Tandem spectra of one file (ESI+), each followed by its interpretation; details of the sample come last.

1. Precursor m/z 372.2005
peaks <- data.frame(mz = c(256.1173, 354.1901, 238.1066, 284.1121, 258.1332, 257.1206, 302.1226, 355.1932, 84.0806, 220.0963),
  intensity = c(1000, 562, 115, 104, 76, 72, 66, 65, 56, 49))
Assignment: The ion is C18H30NO7+. A better scan would help confirm this. Confidence 0.96. Observed at 234 s.
Assigned peaks: 238.1066 C12H16NO4+; 256.1173 C12H18NO5+; 258.1332 C12H20NO5+; 284.1121 C13H18NO6+ loss of C5H12O; 302.1226 C13H20NO7+ loss of C5H10; 354.1901 C18H28NO6+ loss of H2O

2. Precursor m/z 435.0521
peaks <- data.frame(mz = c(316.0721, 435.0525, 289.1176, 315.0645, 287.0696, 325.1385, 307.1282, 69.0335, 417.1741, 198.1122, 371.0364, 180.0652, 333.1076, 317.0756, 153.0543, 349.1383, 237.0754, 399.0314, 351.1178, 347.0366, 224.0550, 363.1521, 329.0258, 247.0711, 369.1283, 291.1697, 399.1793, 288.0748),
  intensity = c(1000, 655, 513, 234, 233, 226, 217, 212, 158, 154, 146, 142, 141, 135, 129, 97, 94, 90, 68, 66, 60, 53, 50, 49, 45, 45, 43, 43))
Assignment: Tentative composition C23H15O7S+. This ion alone may not settle the call. Confidence 0.74. Observed at 234 s.
Assigned peaks: 69.0335 C4H5O+; 287.0696 C19H11O3+; 315.0645 C20H11O4+; 316.0721 C20H12O4+•; 347.0366 C20H11O4S+ loss of C3H4O3; 435.0525 precursor

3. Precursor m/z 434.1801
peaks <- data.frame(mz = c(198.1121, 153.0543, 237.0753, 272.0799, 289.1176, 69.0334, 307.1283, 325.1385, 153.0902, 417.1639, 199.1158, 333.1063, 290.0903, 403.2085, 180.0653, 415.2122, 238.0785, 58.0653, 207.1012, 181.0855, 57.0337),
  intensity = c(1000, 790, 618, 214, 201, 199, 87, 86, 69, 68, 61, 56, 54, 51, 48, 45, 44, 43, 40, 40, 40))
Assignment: Tentative composition C22H28NO8+. Confidence 0.65. Observed at 237 s.
Assigned peaks: 57.0337 C3H5O+; 58.0653 C3H8N+; 69.0334 C4H5O+; 153.0543 C8H9O3+; 153.0902 C9H13O2+; 180.0653 C9H10NO3+; 181.0855 C10H13O3+; 198.1121 C10H16NO3+; 207.1012 C12H15O3+; 237.0753 C12H13O5+

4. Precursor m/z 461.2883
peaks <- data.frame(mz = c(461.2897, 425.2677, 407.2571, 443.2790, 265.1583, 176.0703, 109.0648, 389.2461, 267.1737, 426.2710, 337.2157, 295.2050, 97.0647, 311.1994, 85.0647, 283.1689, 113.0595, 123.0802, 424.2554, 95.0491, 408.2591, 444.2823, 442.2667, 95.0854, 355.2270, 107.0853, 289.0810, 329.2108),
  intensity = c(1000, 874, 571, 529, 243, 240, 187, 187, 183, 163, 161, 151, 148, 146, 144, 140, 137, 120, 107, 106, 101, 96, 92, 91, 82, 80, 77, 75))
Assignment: Likely formula C27H40O6 ([M+H]+, ion C27H41O6+). Confidence 0.74. Observed at 231 s.
Assigned peaks: 85.0647 C5H9O+; 95.0491 C6H7O+; 95.0854 C7H11+; 97.0647 C6H9O+; 107.0853 C8H11+; 109.0648 C7H9O+; 113.0595 C6H9O2+; 123.0802 C8H11O+; 267.1737 C19H23O+; 283.1689 C19H23O2+; 295.2050 C21H27O+; 311.1994 C21H27O2+; 329.2108 C21H29O3+; 355.2270 C23H31O3+; 389.2461 C27H33O2+ loss of H8O4; 407.2571 C27H35O3+ loss of 3 H2O; 425.2677 C27H37O4+ loss of 2 H2O; 443.2790 C27H39O5+ loss of H2O; 461.2897 precursor

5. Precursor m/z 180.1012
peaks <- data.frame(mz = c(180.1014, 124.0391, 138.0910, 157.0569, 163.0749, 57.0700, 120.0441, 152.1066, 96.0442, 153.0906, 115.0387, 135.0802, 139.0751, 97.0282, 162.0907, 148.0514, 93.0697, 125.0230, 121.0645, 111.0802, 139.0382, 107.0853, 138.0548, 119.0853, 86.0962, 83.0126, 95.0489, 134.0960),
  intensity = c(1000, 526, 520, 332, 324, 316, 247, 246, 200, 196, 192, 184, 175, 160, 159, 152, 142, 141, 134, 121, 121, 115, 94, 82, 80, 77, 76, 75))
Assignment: Tentative composition C10H14NO2+. Confidence 0.87. Observed at 239 s.
Assigned peaks: 57.0700 C4H9+; 83.0126 C4H3O2+ loss of C6H11N; 93.0697 C7H9+ loss of C3H5NO2; 95.0489 C6H7O+ loss of C4H7NO; 96.0442 C5H6NO+ loss of C5H8O; 97.0282 C5H5O2+ loss of C5H9N; 107.0853 C8H11+ loss of C2H3NO2; 111.0802 C7H11O+ loss of C3H3NO; 119.0853 C9H11+ loss of CH3NO2; 120.0441 C7H6NO+ loss of C3H8O; 121.0645 C8H9O+ loss of C2H5NO; 124.0391 C6H6NO2+ loss of C4H8; 134.0960 C9H12N+ loss of CH2O2; 135.0802 C9H11O+ loss of CH3NO; 138.0548 C7H8NO2+ loss of C3H6; 138.0910 C8H12NO+ loss of C2H2O; 139.0751 C8H11O2+ loss of C2H3N; 148.0514 C9H8O2+•; 152.1066 C9H14NO+ loss of CO; 153.0906 C9H13O2+ loss of HCN; 162.0907 C10H12NO+ loss of H2O; 163.0749 C10H11O2+ loss of NH3; 180.1014 precursor

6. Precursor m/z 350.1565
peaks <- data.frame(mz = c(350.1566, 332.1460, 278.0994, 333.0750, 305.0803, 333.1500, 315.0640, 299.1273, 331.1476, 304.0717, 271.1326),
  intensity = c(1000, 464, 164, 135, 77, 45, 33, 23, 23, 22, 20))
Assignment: Likely formula C16H25NO6 ([M+Na]+, ion C16H25NNaO6+). Confidence 0.87. Observed at 235 s.
Assigned peaks: 278.0994 C12H17NNaO5+ loss of C4H8O; 332.1460 C16H23NNaO5+ loss of H2O; 350.1566 precursor

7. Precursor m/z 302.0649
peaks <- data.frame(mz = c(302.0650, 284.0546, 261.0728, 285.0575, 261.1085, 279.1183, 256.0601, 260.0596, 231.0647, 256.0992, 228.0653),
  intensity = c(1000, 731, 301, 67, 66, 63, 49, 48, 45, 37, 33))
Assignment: Likely formula C15H11NO6 ([M+H]+, ion C15H12NO6+). A better scan would help confirm this. Confidence 0.71. Observed at 239 s.
Assigned peaks: 228.0653 C13H10NO3+ loss of C2H2O3; 231.0647 C13H11O4+ loss of C2HNO2; 256.0601 C14H10NO4+ loss of CH2O2; 284.0546 C15H10NO5+ loss of H2O; 302.0650 precursor

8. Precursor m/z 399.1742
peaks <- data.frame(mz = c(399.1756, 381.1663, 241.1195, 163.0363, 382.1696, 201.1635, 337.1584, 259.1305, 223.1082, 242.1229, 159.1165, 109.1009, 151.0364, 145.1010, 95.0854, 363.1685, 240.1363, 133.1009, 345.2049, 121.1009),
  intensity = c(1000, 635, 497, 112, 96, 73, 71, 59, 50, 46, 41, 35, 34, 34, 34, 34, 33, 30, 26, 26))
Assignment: Small ions: 159.1165 C12H15+, 145.1010 C11H13+, 109.1009 C8H13+, 95.0854 C7H11+. Observed at 234 s.

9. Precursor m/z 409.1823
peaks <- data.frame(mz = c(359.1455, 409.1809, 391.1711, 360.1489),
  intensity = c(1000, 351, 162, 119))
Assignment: Likely formula C19H30O8 ([M+Na]+, ion C19H30NaO8+). A better scan would help confirm this. Confidence 0.77. Observed at 233 s.
Assigned peaks: 391.1711 C19H28NaO7+ loss of H2O; 409.1809 precursor

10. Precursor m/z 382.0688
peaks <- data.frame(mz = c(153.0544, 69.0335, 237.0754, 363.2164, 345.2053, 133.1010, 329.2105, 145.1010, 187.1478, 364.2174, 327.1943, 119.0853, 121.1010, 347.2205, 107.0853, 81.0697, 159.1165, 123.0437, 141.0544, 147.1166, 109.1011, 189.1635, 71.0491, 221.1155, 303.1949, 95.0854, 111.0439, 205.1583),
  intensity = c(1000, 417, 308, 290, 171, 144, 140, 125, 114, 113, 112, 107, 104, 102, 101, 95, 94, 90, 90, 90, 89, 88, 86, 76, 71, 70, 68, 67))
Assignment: Small ions: 159.1165 C12H15+, 153.0544 C8H9O3+, 147.1166 C11H15+, 145.1010 C11H13+, 141.0544 C7H9O3+, 133.1010 C10H13+, 123.0437 C7H7O2+, 119.0853 C9H11+, 111.0439 C6H7O2+, 109.1011 C8H13+, 107.0853 C8H11+, 95.0854 C7H11+, 81.0697 C6H9+, 71.0491 C4H7O+, 69.0335 C4H5O+. Observed at 231 s.

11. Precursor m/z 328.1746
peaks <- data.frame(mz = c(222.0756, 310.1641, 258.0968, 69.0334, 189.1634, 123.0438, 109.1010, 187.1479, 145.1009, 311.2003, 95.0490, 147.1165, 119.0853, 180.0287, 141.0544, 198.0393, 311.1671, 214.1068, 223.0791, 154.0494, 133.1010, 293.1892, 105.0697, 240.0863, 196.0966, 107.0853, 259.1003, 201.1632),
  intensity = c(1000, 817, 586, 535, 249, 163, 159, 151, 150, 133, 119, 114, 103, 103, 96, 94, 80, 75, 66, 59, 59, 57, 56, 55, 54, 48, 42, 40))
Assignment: Likely formula C16H25NO6 ([M+H]+, ion C16H26NO6+). Confidence 0.86. Observed at 232 s.
Assigned peaks: 69.0334 C4H5O+; 95.0490 C6H7O+; 105.0697 C8H9+; 107.0853 C8H11+; 109.1010 C8H13+; 119.0853 C9H11+; 123.0438 C7H7O2+; 133.1010 C10H13+; 141.0544 C7H9O3+; 145.1009 C11H13+; 147.1165 C11H15+; 154.0494 C7H8NO3+; 180.0287 C8H6NO4+; 187.1479 C14H19+; 189.1634 C14H21+; 196.0966 C10H14NO3+; 198.0393 C8H8NO5+; 201.1632 C15H21+; 214.1068 C10H16NO4+; 240.0863 C11H14NO5+ loss of C5H12O; 258.0968 C11H16NO6+ loss of C5H10; 310.1641 C16H24NO5+ loss of H2O

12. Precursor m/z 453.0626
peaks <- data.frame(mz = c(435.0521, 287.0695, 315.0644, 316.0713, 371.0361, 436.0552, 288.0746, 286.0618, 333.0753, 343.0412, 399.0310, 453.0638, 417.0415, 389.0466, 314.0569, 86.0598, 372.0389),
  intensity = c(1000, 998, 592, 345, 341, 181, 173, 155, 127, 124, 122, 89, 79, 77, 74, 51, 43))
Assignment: Likely formula C23H16O8S ([M+H]+, ion C23H17O8S+). Confidence 0.78. Observed at 234 s.
Assigned peaks: 286.0618 C19H10O3+•; 287.0695 C19H11O3+; 315.0644 C20H11O4+; 333.0753 C20H13O5+; 343.0412 C21H11O3S+; 389.0466 C22H13O5S+ loss of CH2O2 + H2O; 417.0415 C23H13O6S+ loss of 2 H2O; 435.0521 C23H15O7S+ loss of H2O; 453.0638 precursor

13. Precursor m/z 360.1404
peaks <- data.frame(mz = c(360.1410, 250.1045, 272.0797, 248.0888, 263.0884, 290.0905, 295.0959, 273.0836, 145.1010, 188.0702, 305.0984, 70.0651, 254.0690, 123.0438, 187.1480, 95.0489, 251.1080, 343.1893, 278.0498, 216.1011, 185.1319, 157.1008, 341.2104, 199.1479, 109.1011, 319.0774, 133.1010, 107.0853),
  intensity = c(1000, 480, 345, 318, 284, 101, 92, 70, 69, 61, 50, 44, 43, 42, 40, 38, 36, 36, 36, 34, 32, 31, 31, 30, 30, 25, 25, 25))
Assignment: Small ions: 157.1008 C12H13+, 145.1010 C11H13+, 133.1010 C10H13+, 123.0438 C7H7O2+, 109.1011 C8H13+, 107.0853 C8H11+, 95.0489 C6H7O+, 70.0651 C4H8N+. Observed at 238 s.

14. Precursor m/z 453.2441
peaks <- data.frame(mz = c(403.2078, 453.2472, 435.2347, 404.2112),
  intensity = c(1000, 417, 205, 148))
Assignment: Tentative composition C22H38NaO8+. Confidence 0.51. Observed at 237 s.
Assigned peaks: 435.2347 C22H36NaO7+ loss of H2O; 453.2472 precursor

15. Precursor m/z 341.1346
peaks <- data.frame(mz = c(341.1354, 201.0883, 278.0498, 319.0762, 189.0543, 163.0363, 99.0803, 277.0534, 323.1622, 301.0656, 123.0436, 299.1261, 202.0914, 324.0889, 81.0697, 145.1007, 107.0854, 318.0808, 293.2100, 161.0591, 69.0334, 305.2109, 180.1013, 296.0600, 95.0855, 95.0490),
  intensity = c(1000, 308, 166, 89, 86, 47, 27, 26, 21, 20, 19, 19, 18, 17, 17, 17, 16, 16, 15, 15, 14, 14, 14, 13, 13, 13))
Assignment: Likely formula C18H22O5 ([M+Na]+, ion C18H22NaO5+). This ion alone may not settle the call. Confidence 0.73. Observed at 240 s.
Assigned peaks: 69.0334 C4H5O+; 81.0697 C6H9+; 95.0490 C6H7O+; 95.0855 C7H11+; 99.0803 C6H11O+; 107.0854 C8H11+; 123.0436 C7H7O2+; 145.1007 C11H13+; 161.0591 C10H9O2+; 163.0363 C7H8NaO3+; 189.0543 C11H9O3+; 201.0883 C11H14NaO2+; 341.1354 precursor

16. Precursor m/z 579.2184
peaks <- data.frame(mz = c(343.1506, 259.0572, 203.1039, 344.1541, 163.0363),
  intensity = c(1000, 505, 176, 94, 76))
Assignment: Likely formula C30H36O10 ([M+Na]+, ion C30H36NaO10+). Confidence 0.80. Observed at 232 s.
Assigned peaks: 163.0363 C7H8NaO3+; 203.1039 C11H16NaO2+; 259.0572 C12H12NaO5+; 343.1506 C18H24NaO5+

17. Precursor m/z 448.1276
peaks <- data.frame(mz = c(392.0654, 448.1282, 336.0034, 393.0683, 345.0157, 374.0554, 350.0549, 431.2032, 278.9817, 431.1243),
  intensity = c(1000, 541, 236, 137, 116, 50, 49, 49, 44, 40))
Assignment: Likely metal adduct ion. Confidence 0.50. Observed at 239 s.

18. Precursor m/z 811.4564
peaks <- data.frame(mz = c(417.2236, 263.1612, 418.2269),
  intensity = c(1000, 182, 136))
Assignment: Tentative composition C44H68NaO12+. This ion alone may not settle the call. Confidence 0.76. Observed at 235 s.
Assigned peaks: 263.1612 C14H24NaO3+; 417.2236 C22H34NaO6+

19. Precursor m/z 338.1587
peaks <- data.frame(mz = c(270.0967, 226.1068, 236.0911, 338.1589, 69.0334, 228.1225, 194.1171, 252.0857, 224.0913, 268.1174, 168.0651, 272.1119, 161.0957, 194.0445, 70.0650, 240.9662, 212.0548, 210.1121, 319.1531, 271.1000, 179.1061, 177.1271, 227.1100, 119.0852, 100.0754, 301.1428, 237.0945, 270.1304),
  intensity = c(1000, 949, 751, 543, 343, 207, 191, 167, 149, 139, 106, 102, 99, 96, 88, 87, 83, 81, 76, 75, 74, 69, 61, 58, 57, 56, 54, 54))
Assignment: Likely formula C17H23NO6 ([M+H]+, ion C17H24NO6+). Confidence 0.83. Observed at 237 s.
Assigned peaks: 69.0334 C4H5O+; 70.0650 C4H8N+; 100.0754 C5H10NO+; 119.0852 C9H11+; 161.0957 C11H13O+; 168.0651 C8H10NO3+; 177.1271 C12H17O+; 179.1061 C11H15O2+; 194.0445 C9H8NO4+; 194.1171 C11H16NO2+; 210.1121 C11H16NO3+; 212.0548 C9H10NO5+; 224.0913 C11H14NO4+; 226.1068 C11H16NO4+; 228.1225 C11H18NO4+; 236.0911 C12H14NO4+; 252.0857 C12H14NO5+ loss of C5H10O; 268.1174 C13H18NO5+ loss of C4H6O; 270.0967 C12H16NO6+ loss of C5H8; 272.1119 C12H18NO6+ loss of C5H6; 338.1589 precursor

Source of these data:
Species: Alternaria
Acquired on: Q Exactive
Preparation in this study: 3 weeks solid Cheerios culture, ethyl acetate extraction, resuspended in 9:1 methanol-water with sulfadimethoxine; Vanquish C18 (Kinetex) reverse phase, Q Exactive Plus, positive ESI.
Time: 3 weeks
Extract: ethyl acetate
Material: fungal culture extract
Method: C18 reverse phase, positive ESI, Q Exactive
Title: Chemical and Genetic Fungal Diversity
Repository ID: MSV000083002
